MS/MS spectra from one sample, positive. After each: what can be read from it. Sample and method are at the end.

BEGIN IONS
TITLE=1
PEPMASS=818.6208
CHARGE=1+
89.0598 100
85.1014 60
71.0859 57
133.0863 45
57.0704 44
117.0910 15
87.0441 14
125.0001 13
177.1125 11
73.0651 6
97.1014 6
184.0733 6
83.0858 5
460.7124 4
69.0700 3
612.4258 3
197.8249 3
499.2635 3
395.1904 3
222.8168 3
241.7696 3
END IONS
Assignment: Tentatively CCCCCCCCCCCCCCCOCCOCCOCCOCCOCCOCCOCCOCCOCCOCCOCCOCCOCCO or a related isomer (C41H84O14, [M+NH4]+). Class: Organooxygen compounds. RT 485 s.
Fragment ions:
177.1125: C8H17O4+
133.0863: C6H13O3+
117.0910: C6H13O2+
97.1014: C7H13+
89.0598: C4H9O2+
87.0441: C4H7O2+
85.1014: C6H13+
83.0858: C6H11+
73.0651: C4H9O+
71.0859: C5H11+
57.0704: C4H9+
Candidates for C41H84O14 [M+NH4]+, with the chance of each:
CCCCCCCCCCCCCCCOCCOCCOCCOCCOCCOCCOCCOCCOCCOCCOCCOCCOCCO, p=51%
something else, p=49%

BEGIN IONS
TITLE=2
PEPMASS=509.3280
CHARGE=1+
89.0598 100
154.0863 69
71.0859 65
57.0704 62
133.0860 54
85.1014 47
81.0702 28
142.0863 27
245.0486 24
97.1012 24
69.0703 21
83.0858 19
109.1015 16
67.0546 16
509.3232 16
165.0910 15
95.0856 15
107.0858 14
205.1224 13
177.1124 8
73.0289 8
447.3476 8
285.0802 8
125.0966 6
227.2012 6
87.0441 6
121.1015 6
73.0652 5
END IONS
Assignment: Fragments with one fitting formula: 154.0863 C8H12NO2+, 133.0860 C6H13O3+, 125.0966 C8H13O+, 121.1015 C9H13+, 109.1015 C8H13+, 107.0858 C8H11+, 97.1012 C7H13+, 95.0856 C7H11+, 89.0598 C4H9O2+, 87.0441 C4H7O2+, 85.1014 C6H13+, 83.0858 C6H11+, 81.0702 C6H9+, 73.0652 C4H9O+, 73.0289 C3H5O2+, 71.0859 C5H11+, 69.0703 C5H9+, 67.0546 C5H7+, 57.0704 C4H9+. Possible markers: 133.0860 (polyethylene glycol unit), 89.0598 (polyethylene glycol unit). No formula scored well. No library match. RT 460 s.

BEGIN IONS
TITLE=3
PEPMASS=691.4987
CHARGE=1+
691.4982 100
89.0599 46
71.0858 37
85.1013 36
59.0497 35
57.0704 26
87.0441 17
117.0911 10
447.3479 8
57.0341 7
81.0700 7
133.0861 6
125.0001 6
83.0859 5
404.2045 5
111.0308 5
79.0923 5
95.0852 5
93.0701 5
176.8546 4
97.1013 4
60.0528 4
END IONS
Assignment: Tentatively CCCCCCCCCCCCCCCOCCOCCOCCOCCOCCOCCOCCOCCOCCOCCO or a related isomer (C35H72O11, [M+Na]+). Class: Organooxygen compounds. This ion alone may not settle the call. RT 490 s.
Fragment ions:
691.4982: precursor
133.0861: C6H13O3+
117.0911: C6H13O2+
97.1013: C7H13+
95.0852: C7H11+
93.0701: C7H9+
89.0599: C4H9O2+
87.0441: C4H7O2+
85.1013: C6H13+
83.0859: C6H11+
81.0700: C6H9+
71.0858: C5H11+
59.0497: C3H7O+
57.0704: C4H9+
57.0341: C3H5O+

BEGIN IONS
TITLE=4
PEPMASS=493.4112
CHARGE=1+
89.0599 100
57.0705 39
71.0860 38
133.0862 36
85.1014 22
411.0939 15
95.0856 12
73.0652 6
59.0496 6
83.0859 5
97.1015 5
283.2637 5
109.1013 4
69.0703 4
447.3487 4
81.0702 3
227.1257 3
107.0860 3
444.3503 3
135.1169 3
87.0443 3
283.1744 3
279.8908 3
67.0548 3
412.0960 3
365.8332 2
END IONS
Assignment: Tentatively CCCCCCCCCCCCCCCOCCOCCOCCOCCOCCOCCO or a related isomer (C27H56O7, [M+H]+). Class: Organooxygen compounds. RT 498 s.
Fragment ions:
109.1013: C8H13+
97.1015: C7H13+
95.0856: C7H11+
85.1014: C6H13+
83.0859: C6H11+
73.0652: C4H9O+
71.0860: C5H11+
69.0703: C5H9+
59.0496: C3H7O+
57.0705: C4H9+
Candidates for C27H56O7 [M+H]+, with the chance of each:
CCCCCCCCCCCCCCCOCCOCCOCCOCCOCCOCCO, p=52%
something else, p=48%

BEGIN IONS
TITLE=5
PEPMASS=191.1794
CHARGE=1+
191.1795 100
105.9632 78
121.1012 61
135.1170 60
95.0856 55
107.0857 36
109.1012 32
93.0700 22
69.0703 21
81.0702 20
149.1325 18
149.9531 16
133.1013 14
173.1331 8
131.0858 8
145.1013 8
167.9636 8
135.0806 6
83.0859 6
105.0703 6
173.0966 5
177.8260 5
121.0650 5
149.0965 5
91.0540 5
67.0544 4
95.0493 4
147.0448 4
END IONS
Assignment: Ion formula C14H23+; adduct and structure open. RT 462 s.
Fragment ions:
191.1795: precursor
149.1325: C11H17+
135.1170: C10H15+
133.1013: C10H13+
121.1012: C9H13+
109.1012: C8H13+
107.0857: C8H11+
105.0703: C8H9+
95.0856: C7H11+
93.0700: C7H9+
91.0540: C7H7+
83.0859: C6H11+
81.0702: C6H9+
69.0703: C5H9+
67.0544: C5H7+

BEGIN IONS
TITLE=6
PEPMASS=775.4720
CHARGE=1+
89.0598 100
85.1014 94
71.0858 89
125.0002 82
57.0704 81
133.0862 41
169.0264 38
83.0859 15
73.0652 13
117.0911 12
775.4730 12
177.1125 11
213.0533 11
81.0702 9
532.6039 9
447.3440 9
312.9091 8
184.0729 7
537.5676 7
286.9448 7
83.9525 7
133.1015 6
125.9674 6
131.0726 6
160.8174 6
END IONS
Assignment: Fragments with one fitting formula: 133.1015 C10H13+, 133.0862 C6H13O3+, 117.0911 C6H13O2+, 89.0598 C4H9O2+, 85.1014 C6H13+, 83.0859 C6H11+, 81.0702 C6H9+, 73.0652 C4H9O+, 71.0858 C5H11+, 57.0704 C4H9+. Possible markers: 133.0862 (polyethylene glycol unit), 89.0598 (polyethylene glycol unit). No formula scored well. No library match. RT 474 s.

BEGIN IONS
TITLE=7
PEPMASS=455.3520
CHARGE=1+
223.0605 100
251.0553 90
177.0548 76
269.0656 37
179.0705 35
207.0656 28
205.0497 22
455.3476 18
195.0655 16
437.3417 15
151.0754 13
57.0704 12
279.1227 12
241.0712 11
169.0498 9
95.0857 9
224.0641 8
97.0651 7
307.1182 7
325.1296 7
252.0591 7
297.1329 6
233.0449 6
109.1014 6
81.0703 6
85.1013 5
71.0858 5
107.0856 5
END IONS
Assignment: Ion formula C30H47O3+; adduct and structure open. A better scan would help confirm this. Some main peaks are unassigned, so the spectrum may be mixed. RT 495 s.

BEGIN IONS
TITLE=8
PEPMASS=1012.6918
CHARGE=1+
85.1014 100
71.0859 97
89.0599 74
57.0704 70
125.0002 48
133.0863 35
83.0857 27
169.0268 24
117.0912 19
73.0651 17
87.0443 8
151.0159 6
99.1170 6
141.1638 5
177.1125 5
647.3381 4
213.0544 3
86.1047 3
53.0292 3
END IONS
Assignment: Fragments with one fitting formula: 141.1638 C10H21+, 133.0863 C6H13O3+, 117.0912 C6H13O2+, 99.1170 C7H15+, 89.0599 C4H9O2+, 87.0443 C4H7O2+, 85.1014 C6H13+, 83.0857 C6H11+, 73.0651 C4H9O+, 71.0859 C5H11+, 57.0704 C4H9+. Possible markers: 133.0863 (polyethylene glycol unit), 89.0599 (polyethylene glycol unit). No formula scored well. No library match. RT 494 s.

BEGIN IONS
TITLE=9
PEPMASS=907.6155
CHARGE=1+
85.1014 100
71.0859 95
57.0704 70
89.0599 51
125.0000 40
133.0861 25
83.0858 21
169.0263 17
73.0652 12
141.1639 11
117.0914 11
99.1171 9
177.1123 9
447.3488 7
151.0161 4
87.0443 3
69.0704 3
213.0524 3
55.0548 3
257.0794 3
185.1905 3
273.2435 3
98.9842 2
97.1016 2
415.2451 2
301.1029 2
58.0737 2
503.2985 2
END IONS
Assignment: Fragments with one fitting formula: 141.1639 C10H21+, 133.0861 C6H13O3+, 117.0914 C6H13O2+, 99.1171 C7H15+, 89.0599 C4H9O2+, 85.1014 C6H13+, 83.0858 C6H11+, 73.0652 C4H9O+, 71.0859 C5H11+, 57.0704 C4H9+. Possible markers: 133.0861 (polyethylene glycol unit), 89.0599 (polyethylene glycol unit). No formula scored well. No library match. RT 497 s.

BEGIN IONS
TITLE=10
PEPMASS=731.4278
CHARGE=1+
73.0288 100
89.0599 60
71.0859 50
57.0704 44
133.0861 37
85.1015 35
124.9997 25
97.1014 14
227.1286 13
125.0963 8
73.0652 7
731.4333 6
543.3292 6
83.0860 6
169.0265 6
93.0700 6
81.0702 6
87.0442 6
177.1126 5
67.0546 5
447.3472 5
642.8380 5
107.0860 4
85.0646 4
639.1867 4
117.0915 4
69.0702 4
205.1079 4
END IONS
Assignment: Fragments with one fitting formula: 133.0861 C6H13O3+, 125.0963 C8H13O+, 97.1014 C7H13+, 93.0700 C7H9+, 89.0599 C4H9O2+, 87.0442 C4H7O2+, 85.1015 C6H13+, 83.0860 C6H11+, 81.0702 C6H9+, 73.0652 C4H9O+, 73.0288 C3H5O2+, 71.0859 C5H11+, 67.0546 C5H7+, 57.0704 C4H9+. Possible markers: 133.0861 (polyethylene glycol unit), 89.0599 (polyethylene glycol unit). No formula scored well. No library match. RT 457 s.

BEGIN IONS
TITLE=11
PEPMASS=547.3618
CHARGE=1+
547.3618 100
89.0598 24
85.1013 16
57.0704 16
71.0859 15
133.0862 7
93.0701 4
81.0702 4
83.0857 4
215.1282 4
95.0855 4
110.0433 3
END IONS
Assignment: Ranked ion formulas (unconfirmed): C32H51O7+ 0.58. The first would be C32H50O7 as [M+H]+. If C32H51O7+: peaks explained: 215.1282 C11H19O4+, 95.0855 C7H11+, 93.0701 C7H9+, 85.1013 C6H13+, 83.0857 C6H11+, 81.0702 C6H9+, 71.0859 C5H11+, 57.0704 C4H9+. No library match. RT 491 s.

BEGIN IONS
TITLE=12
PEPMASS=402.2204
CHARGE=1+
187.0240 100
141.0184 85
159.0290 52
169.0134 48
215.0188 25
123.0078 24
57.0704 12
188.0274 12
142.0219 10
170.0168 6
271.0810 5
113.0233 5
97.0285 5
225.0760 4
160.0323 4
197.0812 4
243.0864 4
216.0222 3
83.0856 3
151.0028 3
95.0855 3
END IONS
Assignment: Fragments with one fitting formula: 113.0233 C5H5O3+, 57.0704 C4H9+. No formula scored well. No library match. RT 451 s.

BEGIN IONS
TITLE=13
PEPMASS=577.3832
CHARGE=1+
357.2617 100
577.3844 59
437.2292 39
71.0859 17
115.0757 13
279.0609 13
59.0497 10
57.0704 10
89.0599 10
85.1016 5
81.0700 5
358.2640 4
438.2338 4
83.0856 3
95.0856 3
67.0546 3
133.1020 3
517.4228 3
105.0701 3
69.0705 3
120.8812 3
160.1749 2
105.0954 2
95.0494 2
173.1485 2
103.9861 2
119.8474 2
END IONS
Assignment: Tentatively bis[2-(2-decoxyethoxy)ethyl] hydrogen phosphate, CCCCCCCCCCOCCOCCOP(=O)(O)OCCOCCOCCCCCCCCCC or a related isomer (C28H59O8P, [M+Na]+). Class: Organic phosphoric acids and derivatives. This ion alone may not settle the call. RT 476 s.
Fragment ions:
577.3844: precursor
437.2292: C18H39NaO8P+
357.2617: C18H38NaO5+
279.0609: C8H17NaO7P+
115.0757: C6H11O2+
85.1016: C6H13+
81.0700: C6H9+
71.0859: C5H11+
59.0497: C3H7O+
57.0704: C4H9+

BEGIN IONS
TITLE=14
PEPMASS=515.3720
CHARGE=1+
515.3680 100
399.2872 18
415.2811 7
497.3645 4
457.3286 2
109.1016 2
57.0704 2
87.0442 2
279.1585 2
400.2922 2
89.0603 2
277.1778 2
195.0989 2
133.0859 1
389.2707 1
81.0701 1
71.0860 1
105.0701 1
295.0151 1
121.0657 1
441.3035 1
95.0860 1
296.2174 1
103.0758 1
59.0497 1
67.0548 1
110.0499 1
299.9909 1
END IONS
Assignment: Fragments with one fitting formula: 121.0657 C8H9O+, 109.1016 C8H13+, 105.0701 C8H9+, 103.0758 C5H11O2+, 95.0860 C7H11+, 89.0603 C4H9O2+, 87.0442 C4H7O2+, 81.0701 C6H9+, 71.0860 C5H11+, 67.0548 C5H7+, 59.0497 C3H7O+, 57.0704 C4H9+. Ranked ion formulas (unconfirmed): C30H52NaO5+ 0.16. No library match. RT 451 s.

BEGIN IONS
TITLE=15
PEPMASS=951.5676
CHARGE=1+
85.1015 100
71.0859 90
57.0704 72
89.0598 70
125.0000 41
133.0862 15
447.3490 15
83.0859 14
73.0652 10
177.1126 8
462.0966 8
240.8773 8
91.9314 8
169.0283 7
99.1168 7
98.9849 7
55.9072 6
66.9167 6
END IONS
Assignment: Fragments with one fitting formula: 133.0862 C6H13O3+, 99.1168 C7H15+, 89.0598 C4H9O2+, 85.1015 C6H13+, 83.0859 C6H11+, 73.0652 C4H9O+, 71.0859 C5H11+, 57.0704 C4H9+. Possible markers: 133.0862 (polyethylene glycol unit), 89.0598 (polyethylene glycol unit). No formula scored well. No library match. RT 486 s.

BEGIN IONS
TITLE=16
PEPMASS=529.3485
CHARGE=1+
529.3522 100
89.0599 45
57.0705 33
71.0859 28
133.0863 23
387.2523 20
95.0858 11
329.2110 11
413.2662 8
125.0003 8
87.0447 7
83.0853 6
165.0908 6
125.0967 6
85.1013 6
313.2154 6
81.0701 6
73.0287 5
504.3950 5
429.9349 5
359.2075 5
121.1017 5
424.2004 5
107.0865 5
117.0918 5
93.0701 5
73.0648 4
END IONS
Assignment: Tentative composition C30H50NaO6+. RT 454 s.
Fragment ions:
529.3522: precursor
413.2662: C24H38NaO4+
329.2110: C21H29O3+
165.0908: C10H13O2+
125.0967: C8H13O+
121.1017: C9H13+
117.0918: C6H13O2+
107.0865: C8H11+
95.0858: C7H11+
93.0701: C7H9+
87.0447: C4H7O2+
85.1013: C6H13+
83.0853: C6H11+
81.0701: C6H9+
73.0648: C4H9O+
73.0287: C3H5O2+
71.0859: C5H11+
57.0705: C4H9+

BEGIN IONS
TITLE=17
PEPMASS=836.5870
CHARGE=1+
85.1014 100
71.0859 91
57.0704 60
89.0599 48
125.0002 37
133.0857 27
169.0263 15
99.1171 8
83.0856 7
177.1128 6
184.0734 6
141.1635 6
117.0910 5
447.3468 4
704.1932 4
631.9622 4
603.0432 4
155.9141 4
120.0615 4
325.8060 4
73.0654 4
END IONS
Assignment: Fragments with one fitting formula: 141.1635 C10H21+, 99.1171 C7H15+, 89.0599 C4H9O2+, 85.1014 C6H13+, 83.0856 C6H11+, 71.0859 C5H11+, 57.0704 C4H9+. Possible markers: 89.0599 (polyethylene glycol unit). No formula scored well. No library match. RT 490 s.

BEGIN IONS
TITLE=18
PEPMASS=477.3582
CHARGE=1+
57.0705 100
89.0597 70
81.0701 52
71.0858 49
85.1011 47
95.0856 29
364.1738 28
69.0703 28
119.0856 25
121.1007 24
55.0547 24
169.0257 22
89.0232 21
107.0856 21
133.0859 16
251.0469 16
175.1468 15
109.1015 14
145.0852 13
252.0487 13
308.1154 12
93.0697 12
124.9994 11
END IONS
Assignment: Fragments with one fitting formula: 121.1007 C9H13+, 119.0856 C9H11+, 109.1015 C8H13+, 107.0856 C8H11+, 95.0856 C7H11+, 93.0697 C7H9+, 89.0597 C4H9O2+, 89.0232 C3H5O3+, 85.1011 C6H13+, 81.0701 C6H9+, 71.0858 C5H11+, 69.0703 C5H9+, 57.0705 C4H9+, 55.0547 C4H7+. Possible markers: 89.0597 (polyethylene glycol unit). No formula scored well. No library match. RT 473 s.

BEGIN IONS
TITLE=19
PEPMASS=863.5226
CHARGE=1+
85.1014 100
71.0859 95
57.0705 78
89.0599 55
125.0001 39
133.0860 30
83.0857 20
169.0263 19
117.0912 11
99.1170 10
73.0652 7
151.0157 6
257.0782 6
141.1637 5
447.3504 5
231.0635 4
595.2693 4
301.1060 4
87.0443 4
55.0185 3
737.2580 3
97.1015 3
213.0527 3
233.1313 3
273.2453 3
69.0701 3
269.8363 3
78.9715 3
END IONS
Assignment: Fragments with one fitting formula: 141.1637 C10H21+, 133.0860 C6H13O3+, 117.0912 C6H13O2+, 99.1170 C7H15+, 89.0599 C4H9O2+, 85.1014 C6H13+, 83.0857 C6H11+, 73.0652 C4H9O+, 71.0859 C5H11+, 57.0705 C4H9+. Possible markers: 133.0860 (polyethylene glycol unit), 89.0599 (polyethylene glycol unit). No formula scored well. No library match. RT 489 s.

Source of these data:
Organism: Homo sapiens
Acquired on: Q Exactive
Extract: 90% ethanol
Swab type: S2
Material: feces
Method: C18 RP-UHPLC Q Exactive positive
Data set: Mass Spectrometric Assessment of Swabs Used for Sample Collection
Tags: Swab, metabolomics, GNPS, feces
